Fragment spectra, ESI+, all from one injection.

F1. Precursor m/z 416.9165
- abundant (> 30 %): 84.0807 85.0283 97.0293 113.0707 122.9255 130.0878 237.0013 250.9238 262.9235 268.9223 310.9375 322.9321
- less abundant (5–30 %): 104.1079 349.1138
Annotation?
By mass alone: 113.0707 C5H9N2O+, 104.1079 C5H14NO+, 97.0293 C5H5O2+, 85.0283 C4H5O2+, 84.0807 C5H10N+. tR 0.2 min.

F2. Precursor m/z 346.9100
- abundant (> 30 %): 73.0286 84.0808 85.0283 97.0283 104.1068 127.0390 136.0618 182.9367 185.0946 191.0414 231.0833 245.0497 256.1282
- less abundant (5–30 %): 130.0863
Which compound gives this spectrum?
By mass alone: 104.1068 C5H14NO+, 85.0283 C4H5O2+, 84.0808 C5H10N+, 73.0286 C3H5O2+. tR 0.2 min.

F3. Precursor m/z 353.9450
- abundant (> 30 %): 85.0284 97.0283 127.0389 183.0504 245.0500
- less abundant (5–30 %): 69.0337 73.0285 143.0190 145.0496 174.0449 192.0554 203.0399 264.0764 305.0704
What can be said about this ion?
By mass alone: 85.0284 C4H5O2+, 73.0285 C3H5O2+. tR 0.3 min.

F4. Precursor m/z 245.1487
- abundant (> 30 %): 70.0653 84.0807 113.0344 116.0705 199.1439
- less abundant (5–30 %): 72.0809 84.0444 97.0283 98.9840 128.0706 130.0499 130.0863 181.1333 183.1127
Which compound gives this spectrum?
Precursor loses CH2O2 to 199.1439, CH2O2 + H2O to 181.1333. Tentative formulas, best first: C11H21N2O4+ 0.77. The first would be C11H20N2O4 as [M+H]+. If C11H21N2O4+: fragment formulas: 199.1439 C10H19N2O2+, 183.1127 C9H15N2O2+, 181.1333 C10H17N2O+, 130.0863 C6H12NO2+, 130.0499 C5H8NO3+, 128.0706 C6H10NO2+, 116.0705 C5H10NO2+, 113.0344 C4H5N2O2+, 97.0283 C5H5O2+, 84.0807 C5H10N+, 84.0444 C4H6NO+, 72.0809 C4H10N+, 70.0653 C4H8N+. tR 0.3 min.

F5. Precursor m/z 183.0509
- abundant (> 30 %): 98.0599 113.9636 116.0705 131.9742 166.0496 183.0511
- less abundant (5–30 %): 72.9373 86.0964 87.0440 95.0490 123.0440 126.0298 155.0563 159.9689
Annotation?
Tentative composition C6H7N4O3+. The call may need more than this one scan. tR 0.4 min.

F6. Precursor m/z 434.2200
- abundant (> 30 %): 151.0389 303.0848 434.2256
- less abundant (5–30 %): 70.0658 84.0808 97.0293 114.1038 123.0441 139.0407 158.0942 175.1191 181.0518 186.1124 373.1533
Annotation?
By mass alone: 97.0293 C5H5O2+, 84.0808 C5H10N+, 70.0658 C4H8N+. Tentative formulas, best first: C23H32NO7+ 0.13. tR 0.5 min.

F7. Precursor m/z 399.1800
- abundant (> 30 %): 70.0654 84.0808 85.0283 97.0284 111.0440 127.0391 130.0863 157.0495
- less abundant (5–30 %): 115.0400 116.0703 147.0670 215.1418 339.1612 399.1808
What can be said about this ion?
Precursor loses C2H4O2 to 339.1612. By mass alone: 116.0703 C5H10NO2+, 85.0283 C4H5O2+, 84.0808 C5H10N+, 70.0654 C4H8N+. tR 0.5 min.

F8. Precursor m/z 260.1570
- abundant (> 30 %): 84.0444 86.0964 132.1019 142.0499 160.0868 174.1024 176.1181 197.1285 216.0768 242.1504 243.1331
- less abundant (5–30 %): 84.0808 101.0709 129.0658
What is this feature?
By mass alone: 86.0964 C5H12N+. tR 0.5 min.

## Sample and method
Organism or sample type: Homo sapiens
MS platform: Q Exactive
Preparation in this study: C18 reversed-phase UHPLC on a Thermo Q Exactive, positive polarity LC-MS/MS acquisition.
Run details: method: C18 RP-UHPLC, positive mode, Q Exactive; material: feces
Data set: ONR HumanStudy
MassIVE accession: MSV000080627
